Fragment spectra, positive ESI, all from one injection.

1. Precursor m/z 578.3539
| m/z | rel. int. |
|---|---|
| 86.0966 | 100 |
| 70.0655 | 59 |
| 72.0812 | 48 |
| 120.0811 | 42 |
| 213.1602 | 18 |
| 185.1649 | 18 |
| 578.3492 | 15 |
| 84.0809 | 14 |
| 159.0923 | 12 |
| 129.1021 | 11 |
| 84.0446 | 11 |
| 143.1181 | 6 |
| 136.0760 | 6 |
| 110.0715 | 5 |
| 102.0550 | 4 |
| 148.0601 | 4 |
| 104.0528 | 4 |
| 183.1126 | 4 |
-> Likely formula C27H49N5O7 ([M+Na]+, ion C27H49N5NaO7+). This ion alone may not settle the call. tR 3.5 min.
Peak formulas, by exact mass: 578.3492 = C27H49N5NaO7+ precursor | 213.1602 = C11H21N2O2+ | 185.1649 = C10H21N2O+ | 159.0923 = C10H11N2+ | 143.1181 = C7H15N2O+ | 136.0760 = C8H10NO+ | 129.1021 = C6H13N2O+ | 120.0811 = C8H10N+ | 110.0715 = C5H8N3+ | 102.0550 = C4H8NO2+ | 86.0966 = C5H12N+ | 84.0809 = C5H10N+ | 84.0446 = C4H6NO+ | 72.0812 = C4H10N+ | 70.0655 = C4H8N+

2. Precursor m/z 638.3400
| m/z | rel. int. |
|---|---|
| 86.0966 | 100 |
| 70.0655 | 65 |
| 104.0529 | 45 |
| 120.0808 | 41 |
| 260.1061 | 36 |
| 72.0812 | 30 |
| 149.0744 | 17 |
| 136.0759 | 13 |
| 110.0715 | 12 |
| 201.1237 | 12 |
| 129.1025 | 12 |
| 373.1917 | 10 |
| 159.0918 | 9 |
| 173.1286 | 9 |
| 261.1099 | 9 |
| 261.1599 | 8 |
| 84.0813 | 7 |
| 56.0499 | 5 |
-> Tentative composition C30H48N5O10+. This ion alone may not settle the call. tR 3.5 min.
Peak formulas, by exact mass: 373.1917 = C12H29N4O9+ | 261.1599 = C15H21N2O2+ | 260.1061 = C16H12N4+• | 201.1237 = C9H17N2O3+ | 173.1286 = C8H17N2O2+ | 159.0918 = C10H11N2+ | 136.0759 = C8H10NO+ | 129.1025 = C6H13N2O+ | 120.0808 = C8H10N+ | 110.0715 = C5H8N3+ | 86.0966 = C5H12N+ | 84.0813 = C5H10N+ | 72.0812 = C4H10N+ | 70.0655 = C4H8N+ | 56.0499 = C3H6N+

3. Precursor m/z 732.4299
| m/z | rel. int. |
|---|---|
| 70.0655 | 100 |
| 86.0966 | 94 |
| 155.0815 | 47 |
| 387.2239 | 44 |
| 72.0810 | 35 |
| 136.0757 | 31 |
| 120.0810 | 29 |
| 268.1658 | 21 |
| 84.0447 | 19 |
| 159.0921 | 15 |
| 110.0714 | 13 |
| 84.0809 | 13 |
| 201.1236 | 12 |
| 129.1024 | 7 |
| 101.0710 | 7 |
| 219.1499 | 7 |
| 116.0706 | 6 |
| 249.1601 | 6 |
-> Likely formula C36H57N7O9 ([M+H]+, ion C36H58N7O9+). This scan alone may not settle the call. tR 3.5 min.
Peak formulas, by exact mass: 387.2239 = C17H31N4O6+ | 268.1658 = C13H22N3O3+ | 249.1601 = C14H21N2O2+ | 219.1499 = C13H19N2O+ | 201.1236 = C9H17N2O3+ | 159.0921 = C10H11N2+ | 155.0815 = C7H11N2O2+ | 136.0757 = C8H10NO+ | 129.1024 = C6H13N2O+ | 120.0810 = C8H10N+ | 116.0706 = C5H10NO2+ | 110.0714 = C5H8N3+ | 101.0710 = C4H9N2O+ | 86.0966 = C5H12N+ | 84.0809 = C5H10N+ | 84.0447 = C4H6NO+ | 72.0810 = C4H10N+ | 70.0655 = C4H8N+

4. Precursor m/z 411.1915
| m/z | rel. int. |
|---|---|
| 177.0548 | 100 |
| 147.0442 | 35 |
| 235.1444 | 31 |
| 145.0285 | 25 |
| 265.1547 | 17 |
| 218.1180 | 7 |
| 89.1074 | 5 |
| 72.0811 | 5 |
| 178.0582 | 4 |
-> Likely COc1cc(C=CC(=O)NCCCCNC(=O)C=Cc2ccc(O)cc2)ccc1O (C23H26N2O5, [M+H]+). tR 3.5 min.
Ranked candidates for C23H26N2O5 [M+H]+: COc1cc(C=CC(=O)NCCCCNC(=O)C=Cc2ccc(O)cc2)ccc1O (0.71) | Coumaroyl feruloylputrescine, COc1cc(C=CC(=O)N(CCCCN)C(=O)C=Cc2ccc(O)cc2)ccc1O (0.04) | not listed (0.25)
Peak formulas, by exact mass: 265.1547 = C14H21N2O3+ loss of C9H6O2 | 235.1444 = C13H19N2O2+ (piece *NCCCCNC(=O)C=Cc1ccc(O)cc1) | 218.1180 = C13H16NO2+ (piece *CCCCNC(=O)C=Cc1ccc(O)cc1) | 177.0548 = C10H9O3+ feruloyl acylium | 147.0442 = C9H7O2+ coumaroyl acylium | 145.0285 = C9H5O2+ | 89.1074 = C4H13N2+ | 72.0811 = C4H10N+

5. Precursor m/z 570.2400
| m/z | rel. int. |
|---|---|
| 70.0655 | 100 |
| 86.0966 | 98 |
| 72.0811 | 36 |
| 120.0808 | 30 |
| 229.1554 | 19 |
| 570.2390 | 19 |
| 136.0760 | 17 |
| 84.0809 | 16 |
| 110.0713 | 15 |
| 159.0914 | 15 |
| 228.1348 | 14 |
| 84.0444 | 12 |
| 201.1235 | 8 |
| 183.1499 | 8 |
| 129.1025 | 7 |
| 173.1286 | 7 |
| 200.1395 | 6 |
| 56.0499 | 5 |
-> Small ions: 173.1286 C8H17N2O2+, 159.0914 C10H11N2+, 136.0760 C8H10NO+, 129.1025 C6H13N2O+, 120.0808 C8H10N+, 110.0713 C5H8N3+, 86.0966 C5H12N+, 84.0809 C5H10N+, 84.0444 C4H6NO+, 72.0811 C4H10N+, 70.0655 C4H8N+, 56.0499 C3H6N+. Commonly read as 136.0760 (tyrosine immonium), 120.0808 (phenylalanine immonium), 84.0809 (lysine or pipecolate immonium), though other structures fit. No formula scored well. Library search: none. tR 3.5 min.

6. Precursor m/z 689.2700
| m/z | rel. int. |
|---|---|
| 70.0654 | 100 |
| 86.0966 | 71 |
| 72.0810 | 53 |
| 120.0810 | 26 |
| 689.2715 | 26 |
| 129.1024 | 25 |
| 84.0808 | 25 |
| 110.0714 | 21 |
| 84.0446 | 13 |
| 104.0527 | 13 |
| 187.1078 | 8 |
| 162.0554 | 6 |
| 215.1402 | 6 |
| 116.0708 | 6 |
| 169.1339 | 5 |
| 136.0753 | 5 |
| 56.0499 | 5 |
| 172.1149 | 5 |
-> Small ions: 169.1339 C9H17N2O+, 129.1024 C6H13N2O+, 120.0810 C8H10N+, 116.0708 C5H10NO2+, 110.0714 C5H8N3+, 86.0966 C5H12N+, 84.0808 C5H10N+, 84.0446 C4H6NO+, 72.0810 C4H10N+, 70.0654 C4H8N+, 56.0499 C3H6N+. Commonly read as 120.0810 (phenylalanine immonium), 110.0714 (histidine immonium), 86.0966 (leucine or isoleucine immonium), though other structures fit. No formula scored well. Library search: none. tR 3.6 min.

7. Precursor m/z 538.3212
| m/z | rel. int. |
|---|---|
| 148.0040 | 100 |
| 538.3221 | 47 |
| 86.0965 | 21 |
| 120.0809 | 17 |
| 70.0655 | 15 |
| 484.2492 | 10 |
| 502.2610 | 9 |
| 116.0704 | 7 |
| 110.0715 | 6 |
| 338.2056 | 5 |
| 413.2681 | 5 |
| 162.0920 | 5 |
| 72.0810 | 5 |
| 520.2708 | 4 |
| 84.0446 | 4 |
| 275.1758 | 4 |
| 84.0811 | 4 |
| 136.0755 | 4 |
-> Likely formula C24H45N5O7 ([M+Na]+, ion C24H45N5NaO7+). This ion alone may not settle the call. tR 3.6 min.
Peak formulas, by exact mass: 538.3221 = C24H45N5NaO7+ precursor | 338.2056 = C15H29N3NaO4+ | 162.0920 = C10H12NO+ | 120.0809 = C8H10N+ | 116.0704 = C5H10NO2+ | 110.0715 = C5H8N3+ | 86.0965 = C5H12N+ | 84.0446 = C4H6NO+ | 72.0810 = C4H10N+ | 70.0655 = C4H8N+

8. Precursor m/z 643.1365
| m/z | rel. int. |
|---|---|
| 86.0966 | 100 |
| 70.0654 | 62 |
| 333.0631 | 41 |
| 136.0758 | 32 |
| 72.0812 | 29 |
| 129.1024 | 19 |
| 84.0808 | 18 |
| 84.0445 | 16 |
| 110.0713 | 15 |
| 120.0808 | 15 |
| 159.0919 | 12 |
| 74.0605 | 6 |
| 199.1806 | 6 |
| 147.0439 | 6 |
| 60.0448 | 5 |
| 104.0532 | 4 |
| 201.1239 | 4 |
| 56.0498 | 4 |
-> Likely Sulfadimethoxine, COc1cc(NS(=O)(=O)c2ccc(N)cc2)nc(OC)n1 (C12H14N4O4S, [2M+Na]+). This ion alone may not settle the call. tR 3.6 min.
Peak formulas, by exact mass: 159.0919 = C10H11N2+ | 136.0758 = C8H10NO+ | 129.1024 = C6H13N2O+ | 120.0808 = C8H10N+ | 110.0713 = C5H8N3+ | 104.0532 = C4H10NS+ | 86.0966 = C5H12N+ | 84.0808 = C5H10N+ | 84.0445 = C4H6NO+ | 74.0605 = C3H8NO+ | 72.0812 = C4H10N+ | 70.0654 = C4H8N+ | 60.0448 = C2H6NO+

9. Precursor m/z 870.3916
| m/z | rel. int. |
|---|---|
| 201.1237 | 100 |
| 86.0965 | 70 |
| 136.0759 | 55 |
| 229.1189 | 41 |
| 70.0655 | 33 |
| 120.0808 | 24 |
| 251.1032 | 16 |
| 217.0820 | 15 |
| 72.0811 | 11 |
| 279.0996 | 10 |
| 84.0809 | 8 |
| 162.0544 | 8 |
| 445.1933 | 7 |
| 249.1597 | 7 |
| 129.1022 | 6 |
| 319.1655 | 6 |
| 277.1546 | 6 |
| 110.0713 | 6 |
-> Tentative composition C38H60N7O14S+. tR 3.6 min.
Peak formulas, by exact mass: 319.1655 = C17H23N2O4+ | 279.0996 = C14H11N6O+ | 277.1546 = C15H21N2O3+ | 249.1597 = C14H21N2O2+ | 217.0820 = C8H13N2O5+ | 201.1237 = C9H17N2O3+ | 162.0544 = C9H8NO2+ | 136.0759 = C8H10NO+ | 129.1022 = C6H13N2O+ | 120.0808 = C8H10N+ | 110.0713 = C5H8N3+ | 86.0965 = C5H12N+ | 84.0809 = C5H10N+ | 72.0811 = C4H10N+ | 70.0655 = C4H8N+

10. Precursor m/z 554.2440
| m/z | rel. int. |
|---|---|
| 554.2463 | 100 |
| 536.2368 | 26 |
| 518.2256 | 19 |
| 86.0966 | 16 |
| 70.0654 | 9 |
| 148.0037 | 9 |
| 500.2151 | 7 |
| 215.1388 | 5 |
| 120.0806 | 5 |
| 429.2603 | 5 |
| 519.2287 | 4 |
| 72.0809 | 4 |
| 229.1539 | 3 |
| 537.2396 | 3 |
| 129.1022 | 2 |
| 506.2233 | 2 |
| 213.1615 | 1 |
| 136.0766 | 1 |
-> Small ions: 129.1022 C6H13N2O+, 120.0806 C8H10N+, 86.0966 C5H12N+, 72.0809 C4H10N+, 70.0654 C4H8N+. Commonly read as 120.0806 (phenylalanine immonium), 86.0966 (leucine or isoleucine immonium), 70.0654 (proline immonium), though other structures fit. No formula scored well. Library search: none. tR 3.6 min.

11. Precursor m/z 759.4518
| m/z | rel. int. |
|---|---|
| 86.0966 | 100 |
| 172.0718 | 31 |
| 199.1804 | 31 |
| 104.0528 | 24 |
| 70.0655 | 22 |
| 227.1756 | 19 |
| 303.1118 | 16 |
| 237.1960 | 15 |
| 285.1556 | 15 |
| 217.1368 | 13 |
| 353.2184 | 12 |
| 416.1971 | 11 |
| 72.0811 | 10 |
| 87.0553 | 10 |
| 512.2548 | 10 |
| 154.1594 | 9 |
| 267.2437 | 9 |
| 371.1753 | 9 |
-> Small ions: 172.0718 C6H10N3O3+, 154.1594 C10H20N+, 87.0553 C3H7N2O+, 86.0966 C5H12N+, 72.0811 C4H10N+, 70.0655 C4H8N+. Commonly read as 86.0966 (leucine or isoleucine immonium), 70.0655 (proline immonium), though other structures fit. No formula scored well. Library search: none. tR 3.6 min.

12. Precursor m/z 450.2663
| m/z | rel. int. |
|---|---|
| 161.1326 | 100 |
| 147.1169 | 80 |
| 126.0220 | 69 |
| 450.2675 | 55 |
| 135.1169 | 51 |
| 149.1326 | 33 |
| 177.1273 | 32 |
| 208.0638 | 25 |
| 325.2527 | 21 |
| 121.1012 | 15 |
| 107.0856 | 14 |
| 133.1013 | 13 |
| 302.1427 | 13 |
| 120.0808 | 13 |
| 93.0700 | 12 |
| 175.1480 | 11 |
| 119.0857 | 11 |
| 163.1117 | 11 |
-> Tentatively CC(CC(=O)NCCS(=O)(=O)O)C1CCC2C3C(O)CC4CC(O)CCC4(C)C3CCC12C or a related isomer (C25H43NO6S, [M+H-2H2O]+). tR 3.6 min.
Peak formulas, by exact mass: 450.2675 = C25H40NO4S+ precursor | 325.2527 = C23H33O+ loss of C2H7NO3S | 302.1427 = C14H24NO4S+ loss of C11H16 | 208.0638 = C7H14NO4S+ | 177.1273 = C12H17O+ | 175.1480 = C13H19+ | 163.1117 = C11H15O+ | 161.1326 = C12H17+ | 149.1326 = C11H17+ | 147.1169 = C11H15+ | 135.1169 = C10H15+ | 133.1013 = C10H13+ | 126.0220 = C2H8NO3S+ | 121.1012 = C9H13+ | 120.0808 = C8H10N+ | 119.0857 = C9H11+ | 107.0856 = C8H11+ | 93.0700 = C7H9+

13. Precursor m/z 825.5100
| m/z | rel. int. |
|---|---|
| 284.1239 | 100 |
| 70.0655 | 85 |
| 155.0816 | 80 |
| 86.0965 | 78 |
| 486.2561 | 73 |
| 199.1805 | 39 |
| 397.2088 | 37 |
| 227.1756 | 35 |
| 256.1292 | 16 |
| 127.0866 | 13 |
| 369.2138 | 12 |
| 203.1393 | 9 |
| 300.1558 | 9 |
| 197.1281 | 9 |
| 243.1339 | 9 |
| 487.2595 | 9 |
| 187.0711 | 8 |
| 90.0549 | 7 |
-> Tentative composition C39H69N8O11+. tR 3.6 min.
Peak formulas, by exact mass: 486.2561 = C21H36N5O8+ | 284.1239 = C12H18N3O5+ | 256.1292 = C11H18N3O4+ | 243.1339 = C11H19N2O4+ | 227.1756 = C12H23N2O2+ | 203.1393 = C9H19N2O3+ | 199.1805 = C11H23N2O+ | 197.1281 = C10H17N2O2+ | 187.0711 = C7H11N2O4+ | 155.0816 = C7H11N2O2+ | 127.0866 = C6H11N2O+ | 90.0549 = C3H8NO2+ | 86.0965 = C5H12N+ | 70.0655 = C4H8N+

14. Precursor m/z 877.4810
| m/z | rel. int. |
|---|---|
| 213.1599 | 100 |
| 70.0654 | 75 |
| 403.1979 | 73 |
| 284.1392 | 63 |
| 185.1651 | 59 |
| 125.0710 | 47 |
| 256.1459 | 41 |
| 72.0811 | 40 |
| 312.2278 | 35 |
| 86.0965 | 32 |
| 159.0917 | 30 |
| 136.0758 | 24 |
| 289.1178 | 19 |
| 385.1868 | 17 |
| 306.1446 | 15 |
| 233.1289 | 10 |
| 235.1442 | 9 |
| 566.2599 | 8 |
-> [M+H]+ of C45H64N8O10; probably Spinorphin, CC(C)CC(N)C(=O)NC(C(=O)NC(C(=O)NC(Cc1ccc(O)cc1)C(=O)N1CCCC1C(=O)NC(Cc1c[nH]c2ccccc12)C(=O)NC(C(=O)O)C(C)O)C(C)C)C(C)C or a near isomer. tR 3.6 min.
Ranked candidates for C45H64N8O10 [M+H]+: Spinorphin, CC(C)CC(N)C(=O)NC(C(=O)NC(C(=O)NC(Cc1ccc(O)cc1)C(=O)N1CCCC1C(=O)NC(Cc1c[nH]c2ccccc12)C(=O)NC(C(=O)O)C(C)O)C(C)C)C(C)C (0.72) | not listed (0.28)
Peak formulas, by exact mass: 312.2278 = C16H30N3O3+ | 306.1446 = C15H20N3O4+ | 289.1178 = C15H17N2O4+ | 284.1392 = C16H18N3O2+ | 256.1459 = C17H20O2+• | 235.1442 = C13H19N2O2+ | 233.1289 = C13H17N2O2+ | 213.1599 = C11H21N2O2+ | 185.1651 = C10H21N2O+ | 159.0917 = C10H11N2+ | 136.0758 = C8H10NO+ | 125.0710 = C6H9N2O+ | 86.0965 = C5H12N+ | 72.0811 = C4H10N+ | 70.0654 = C4H8N+

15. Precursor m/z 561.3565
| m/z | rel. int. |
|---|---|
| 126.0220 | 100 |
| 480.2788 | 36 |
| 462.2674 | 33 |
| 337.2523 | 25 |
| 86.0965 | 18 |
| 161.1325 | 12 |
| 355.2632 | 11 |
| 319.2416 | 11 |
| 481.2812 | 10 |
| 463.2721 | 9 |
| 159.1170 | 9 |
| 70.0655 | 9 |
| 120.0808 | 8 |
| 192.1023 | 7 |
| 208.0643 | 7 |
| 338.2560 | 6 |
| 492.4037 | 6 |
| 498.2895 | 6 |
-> Tentative composition C28H53N2O7S+. tR 3.6 min.
Ranked candidates for C28H49NO7S [M+NH4]+: CCC1C(O)C2C3CCC(C(C)CCC(=O)NCCS(=O)(=O)O)C3(C)CC(O)C2C2(C)CCC(O)CC12 (0.10) | COC1(OC)CCC2(C)C(CC(O)C3C2CCC2(C)C(C(C)CCC(=O)NCCS(=O)(=O)O)CCC32)C1 (in silico) (0.06) | not listed (0.84)
Peak formulas, by exact mass: 498.2895 = C26H44NO6S+ loss of C2H9NO | 480.2788 = C26H42NO5S+ loss of C2H11NO2 | 462.2674 = C26H40NO4S+ loss of C2H13NO3 | 337.2523 = C16H37N2O3S+ | 319.2416 = C16H35N2O2S+ | 208.0643 = C7H14NO4S+ | 192.1023 = C11H14NO2+ | 161.1325 = C12H17+ | 159.1170 = C12H15+ | 126.0220 = C2H8NO3S+ | 120.0808 = C8H10N+ | 86.0965 = C5H12N+ | 70.0655 = C4H8N+

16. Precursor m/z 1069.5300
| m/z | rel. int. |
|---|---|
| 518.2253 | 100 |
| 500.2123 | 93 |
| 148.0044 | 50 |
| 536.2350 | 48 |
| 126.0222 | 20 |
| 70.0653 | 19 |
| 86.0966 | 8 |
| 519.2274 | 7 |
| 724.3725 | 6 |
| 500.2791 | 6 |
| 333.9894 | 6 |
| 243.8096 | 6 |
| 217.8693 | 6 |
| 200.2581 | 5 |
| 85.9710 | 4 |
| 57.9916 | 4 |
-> Small ions: 86.0966 C5H12N+, 70.0653 C4H8N+. Commonly read as 70.0653 (proline immonium), though other structures fit. No formula scored well. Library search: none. tR 3.6 min.

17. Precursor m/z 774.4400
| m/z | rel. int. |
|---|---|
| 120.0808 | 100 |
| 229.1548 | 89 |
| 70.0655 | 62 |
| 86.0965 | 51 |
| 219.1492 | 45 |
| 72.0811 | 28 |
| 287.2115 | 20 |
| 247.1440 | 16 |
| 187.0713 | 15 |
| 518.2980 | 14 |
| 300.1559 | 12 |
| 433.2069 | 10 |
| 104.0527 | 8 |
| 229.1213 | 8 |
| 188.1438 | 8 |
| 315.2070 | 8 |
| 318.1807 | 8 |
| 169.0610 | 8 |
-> Likely formula C38H59N7O10 ([M+H]+, ion C38H60N7O10+). tR 3.7 min.
Peak formulas, by exact mass: 318.1807 = C17H24N3O3+ | 315.2070 = C19H27N2O2+ | 287.2115 = C18H27N2O+ | 247.1440 = C14H19N2O2+ | 229.1548 = C11H21N2O3+ | 219.1492 = C13H19N2O+ | 188.1438 = C13H18N+ | 187.0713 = C7H11N2O4+ | 169.0610 = C7H9N2O3+ | 120.0808 = C8H10N+ | 86.0965 = C5H12N+ | 72.0811 = C4H10N+ | 70.0655 = C4H8N+

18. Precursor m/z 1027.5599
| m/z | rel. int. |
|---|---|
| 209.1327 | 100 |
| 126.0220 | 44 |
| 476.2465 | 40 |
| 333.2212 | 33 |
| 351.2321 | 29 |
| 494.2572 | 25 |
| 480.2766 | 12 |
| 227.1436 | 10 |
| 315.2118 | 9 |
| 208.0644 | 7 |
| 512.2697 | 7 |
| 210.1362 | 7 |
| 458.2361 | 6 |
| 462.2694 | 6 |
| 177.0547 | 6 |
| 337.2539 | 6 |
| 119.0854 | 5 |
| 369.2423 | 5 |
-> Tentative composition C52H87N2O14S2+. tR 3.7 min.
Peak formulas, by exact mass: 494.2572 = C26H40NO6S+ | 476.2465 = C26H38NO5S+ | 458.2361 = C26H36NO4S+ | 337.2539 = C24H33O+ | 315.2118 = C24H27+ | 227.1436 = C16H19O+ | 208.0644 = C7H14NO4S+ | 177.0547 = C10H9O3+ | 126.0220 = C2H8NO3S+ | 119.0854 = C9H11+

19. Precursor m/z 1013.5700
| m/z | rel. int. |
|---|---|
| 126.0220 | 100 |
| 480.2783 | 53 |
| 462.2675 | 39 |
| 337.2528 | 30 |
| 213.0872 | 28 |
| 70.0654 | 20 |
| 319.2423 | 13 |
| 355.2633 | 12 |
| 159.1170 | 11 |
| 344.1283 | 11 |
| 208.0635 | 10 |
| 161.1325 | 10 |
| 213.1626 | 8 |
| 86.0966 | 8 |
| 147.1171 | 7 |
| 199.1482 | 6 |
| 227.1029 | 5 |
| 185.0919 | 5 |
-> Small ions: 161.1325 C12H17+, 159.1170 C12H15+, 147.1171 C11H15+, 86.0966 C5H12N+, 70.0654 C4H8N+. Commonly read as 70.0654 (proline immonium), though other structures fit. No formula scored well. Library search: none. tR 3.7 min.

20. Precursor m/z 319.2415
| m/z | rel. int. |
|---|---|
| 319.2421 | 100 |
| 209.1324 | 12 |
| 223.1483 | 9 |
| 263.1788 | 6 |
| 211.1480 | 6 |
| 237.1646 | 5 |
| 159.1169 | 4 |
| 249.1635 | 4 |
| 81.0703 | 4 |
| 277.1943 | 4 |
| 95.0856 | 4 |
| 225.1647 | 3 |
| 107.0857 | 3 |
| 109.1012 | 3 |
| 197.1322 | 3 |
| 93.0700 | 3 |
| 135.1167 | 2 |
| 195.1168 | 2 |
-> Tentative composition C24H31+. The call may need more than this one scan. tR 3.7 min.
Peak formulas, by exact mass: 319.2421 = C24H31+ precursor | 277.1943 = C21H25+ loss of C3H6 | 263.1788 = C20H23+ loss of C4H8 | 249.1635 = C19H21+ loss of C5H10 | 237.1646 = C18H21+ loss of C6H10 | 225.1647 = C17H21+ loss of C7H10 | 223.1483 = C17H19+ loss of C7H12 | 211.1480 = C16H19+ loss of C8H12 | 209.1324 = C16H17+ loss of C8H14 | 197.1322 = C15H17+ loss of C9H14 | 195.1168 = C15H15+ loss of C9H16 | 159.1169 = C12H15+ loss of C12H16 | 135.1167 = C10H15+ loss of C14H16 | 109.1012 = C8H13+ | 107.0857 = C8H11+ | 95.0856 = C7H11+ | 93.0700 = C7H9+ | 81.0703 = C6H9+

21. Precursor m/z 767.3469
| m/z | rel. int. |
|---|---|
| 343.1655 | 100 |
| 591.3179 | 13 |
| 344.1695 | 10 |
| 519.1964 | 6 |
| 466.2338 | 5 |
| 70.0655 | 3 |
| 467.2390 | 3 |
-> Tentative composition C39H51N4O12+. tR 3.7 min.
Peak formulas, by exact mass: 591.3179 = C33H43N4O6+ loss of C6H8O6 | 519.1964 = C25H31N2O10+ | 466.2338 = C26H32N3O5+ | 343.1655 = C19H23N2O4+

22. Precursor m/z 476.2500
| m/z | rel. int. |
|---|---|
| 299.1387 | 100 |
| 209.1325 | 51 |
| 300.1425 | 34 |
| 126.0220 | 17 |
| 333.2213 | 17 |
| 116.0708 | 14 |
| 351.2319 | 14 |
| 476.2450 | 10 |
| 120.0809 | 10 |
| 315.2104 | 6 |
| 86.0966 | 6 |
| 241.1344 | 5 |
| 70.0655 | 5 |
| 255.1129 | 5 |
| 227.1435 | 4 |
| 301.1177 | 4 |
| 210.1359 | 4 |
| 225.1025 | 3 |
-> Small ions: 120.0809 C8H10N+, 116.0708 C5H10NO2+, 86.0966 C5H12N+. No formula scored well. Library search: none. tR 3.7 min.

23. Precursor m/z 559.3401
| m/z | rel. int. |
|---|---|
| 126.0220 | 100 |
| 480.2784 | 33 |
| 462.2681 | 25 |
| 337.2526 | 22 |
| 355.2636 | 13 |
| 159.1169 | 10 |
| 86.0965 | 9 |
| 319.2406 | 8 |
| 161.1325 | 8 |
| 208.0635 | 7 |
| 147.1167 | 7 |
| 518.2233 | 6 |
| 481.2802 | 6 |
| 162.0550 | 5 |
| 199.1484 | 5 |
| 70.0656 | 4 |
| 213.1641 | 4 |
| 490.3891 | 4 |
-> Tentative composition C28H51N2O7S+. tR 3.7 min.
Ranked candidates for C28H47NO7S [M+NH4]+: CC(CCC(=O)NCCS(=O)(=O)O)C1CCC2C3C(=O)CC4CC(OCCO)CCC4(C)C3CCC12C (in silico) (0.11) | not listed (0.89)
Peak formulas, by exact mass: 480.2784 = C26H42NO5S+ loss of C2H9NO2 | 462.2681 = C26H40NO4S+ loss of C2H11NO3 | 337.2526 = C16H37N2O3S+ | 319.2406 = C16H35N2O2S+ | 213.1641 = C16H21+ | 208.0635 = C7H14NO4S+ | 199.1484 = C15H19+ | 162.0550 = C9H8NO2+ | 161.1325 = C12H17+ | 159.1169 = C12H15+ | 147.1167 = C11H15+ | 126.0220 = C2H8NO3S+ | 86.0965 = C5H12N+ | 70.0656 = C4H8N+

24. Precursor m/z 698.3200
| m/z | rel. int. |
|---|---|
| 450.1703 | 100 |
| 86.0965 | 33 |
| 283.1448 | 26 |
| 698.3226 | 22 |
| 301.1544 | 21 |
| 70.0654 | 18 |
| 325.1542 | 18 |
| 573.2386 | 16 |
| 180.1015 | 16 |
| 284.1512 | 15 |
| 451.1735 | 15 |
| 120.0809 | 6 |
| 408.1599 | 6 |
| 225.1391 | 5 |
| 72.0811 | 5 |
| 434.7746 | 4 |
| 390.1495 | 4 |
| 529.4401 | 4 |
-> Tentative composition C35H48N5O8S+. This scan alone may not settle the call. tR 3.7 min.
Peak formulas, by exact mass: 698.3226 = C35H48N5O8S+ precursor | 573.2386 = C28H37N4O7S+ loss of C7H11NO | 450.1703 = C21H28N3O6S+ | 408.1599 = C19H26N3O5S+ | 390.1495 = C19H24N3O4S+ | 284.1512 = C15H18N5O+ | 180.1015 = C10H14NO2+ | 120.0809 = C8H10N+ | 86.0965 = C5H12N+ | 72.0811 = C4H10N+ | 70.0654 = C4H8N+

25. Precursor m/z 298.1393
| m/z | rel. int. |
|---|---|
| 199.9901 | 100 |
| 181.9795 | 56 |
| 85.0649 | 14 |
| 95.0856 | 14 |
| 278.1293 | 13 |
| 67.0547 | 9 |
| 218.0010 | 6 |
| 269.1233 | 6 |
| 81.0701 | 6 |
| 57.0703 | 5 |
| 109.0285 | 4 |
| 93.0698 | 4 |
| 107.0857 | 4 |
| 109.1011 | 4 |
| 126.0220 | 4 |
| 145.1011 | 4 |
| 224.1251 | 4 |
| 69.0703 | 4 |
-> Small ions: 95.0856 C7H11+, 85.0649 C5H9O+, 81.0701 C6H9+, 67.0547 C5H7+, 57.0703 C4H9+. No formula scored well. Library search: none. tR 3.8 min.

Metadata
Species: Mus musculus
Acquired on: Q Exactive
Sample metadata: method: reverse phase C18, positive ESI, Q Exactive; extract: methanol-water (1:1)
Dataset: ABX 3D Mouse Plates 1-16
Tags: 3DMouse
